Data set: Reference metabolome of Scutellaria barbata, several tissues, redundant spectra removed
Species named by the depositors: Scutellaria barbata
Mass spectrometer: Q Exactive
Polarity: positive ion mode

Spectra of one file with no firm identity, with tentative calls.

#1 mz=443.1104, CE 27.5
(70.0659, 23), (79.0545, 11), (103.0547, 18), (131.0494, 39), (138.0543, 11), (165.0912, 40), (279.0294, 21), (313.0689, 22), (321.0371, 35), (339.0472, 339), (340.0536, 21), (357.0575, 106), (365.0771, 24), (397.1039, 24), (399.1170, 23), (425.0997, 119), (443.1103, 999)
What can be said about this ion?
Candidate ion formulas, none certain: C19H19ClF3N4O3+, score 0.14. Neutral losses: H2O to 425.0997. By mass alone: 103.0547 C8H7+.

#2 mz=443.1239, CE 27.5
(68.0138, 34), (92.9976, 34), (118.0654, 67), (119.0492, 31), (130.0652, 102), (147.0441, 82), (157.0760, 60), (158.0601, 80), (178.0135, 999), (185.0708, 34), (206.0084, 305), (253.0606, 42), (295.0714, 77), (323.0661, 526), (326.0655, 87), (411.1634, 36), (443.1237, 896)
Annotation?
Candidate ion formulas, none certain: C25H19N2O6+, score 0.64. The first would be C25H18N2O6 as [M+H]+. If C25H19N2O6+: fragment formulas: 326.0655 C17H12NO6+, 323.0661 C17H11N2O5+, 295.0714 C16H11N2O4+, 158.0601 C10H8NO+, 147.0441 C9H7O2+, 130.0652 C9H8N+.

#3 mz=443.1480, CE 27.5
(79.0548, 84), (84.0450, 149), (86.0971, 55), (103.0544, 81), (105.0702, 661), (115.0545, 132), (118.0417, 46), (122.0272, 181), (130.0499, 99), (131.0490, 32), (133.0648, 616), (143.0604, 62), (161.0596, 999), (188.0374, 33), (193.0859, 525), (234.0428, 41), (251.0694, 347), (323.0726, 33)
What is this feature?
Assigned ions: 193.0859 C11H13O3+, 161.0596 C10H9O2+, 133.0648 C9H9O+, 105.0702 C8H9+. Likely formula C19H26N2O8S ([M+H]+, ion C19H27N2O8S+).
Structure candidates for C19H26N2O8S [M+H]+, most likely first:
- N-gamma-glutamyl-S-sinapyl-cysteine, COc1cc(C=CCSCC(NC(=O)CCC(N)C(=O)O)C(=O)O)cc(OC)c1O (0.27)
- none of these (0.73)

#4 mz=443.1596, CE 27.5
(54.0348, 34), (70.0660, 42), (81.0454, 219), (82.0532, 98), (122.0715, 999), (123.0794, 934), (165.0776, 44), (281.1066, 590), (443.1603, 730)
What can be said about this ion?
Fragment formulas: 165.0776 C7H9N4O+, 122.0715 C6H8N3+, 81.0454 C4H5N2+, 70.0660 C4H8N+. Best ion formula, uncertain: C18H27N4O7S+.
Structure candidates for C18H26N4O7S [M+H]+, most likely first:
- Cc1ncc(Cn2c(C)c(CCOC3OC(CO)C(O)C(O)C3O)sc2=O)c(N)n1 (in silico) (0.17)
- none of these (0.83)

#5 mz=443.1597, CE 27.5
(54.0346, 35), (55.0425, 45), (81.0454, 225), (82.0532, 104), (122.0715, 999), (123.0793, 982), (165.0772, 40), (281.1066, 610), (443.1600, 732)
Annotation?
Main product ions: 122.0715 C6H8N3+, 81.0454 C4H5N2+. Best ion formula, uncertain: C18H27N4O7S+.
Structure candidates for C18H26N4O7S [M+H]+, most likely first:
- Cc1ncc(Cn2c(C)c(CCOC3OC(CO)C(O)C(O)C3O)sc2=O)c(N)n1 (in silico) (0.17)
- none of these (0.83)

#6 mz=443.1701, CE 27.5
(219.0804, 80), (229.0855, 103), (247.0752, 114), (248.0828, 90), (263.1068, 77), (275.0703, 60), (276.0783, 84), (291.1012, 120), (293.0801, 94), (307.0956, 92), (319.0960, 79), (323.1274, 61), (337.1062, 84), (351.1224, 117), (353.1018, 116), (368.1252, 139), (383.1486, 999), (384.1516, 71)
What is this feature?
Main product ions: 383.1486 C22H23O6+, 353.1018 C20H17O6+, 351.1224 C21H19O5+, 291.1012 C19H15O3+. Likely formula C24H26O8 ([M+H]+, ion C24H27O8+).

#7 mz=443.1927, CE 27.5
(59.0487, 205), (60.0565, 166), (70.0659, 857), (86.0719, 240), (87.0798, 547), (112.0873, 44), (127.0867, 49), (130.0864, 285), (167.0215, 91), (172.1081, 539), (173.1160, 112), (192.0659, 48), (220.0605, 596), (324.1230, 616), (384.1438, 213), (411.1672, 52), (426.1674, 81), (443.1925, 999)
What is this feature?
By mass alone: 172.1081 C7H14N3O2+, 130.0864 C6H12NO2+, 127.0867 C6H11N2O+, 112.0873 C5H10N3+, 59.0487 C3H7O+.

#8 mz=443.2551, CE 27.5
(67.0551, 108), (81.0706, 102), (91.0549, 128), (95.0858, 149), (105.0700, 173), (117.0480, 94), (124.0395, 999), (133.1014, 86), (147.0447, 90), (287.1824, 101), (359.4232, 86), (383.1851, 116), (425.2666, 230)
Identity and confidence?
Candidate ion formulas, none certain: C25H35N2O5+, score 0.17. By mass alone: 133.1014 C10H13+, 124.0395 C6H6NO2+, 105.0700 C8H9+, 95.0858 C7H11+, 91.0549 C7H7+, 81.0706 C6H9+.
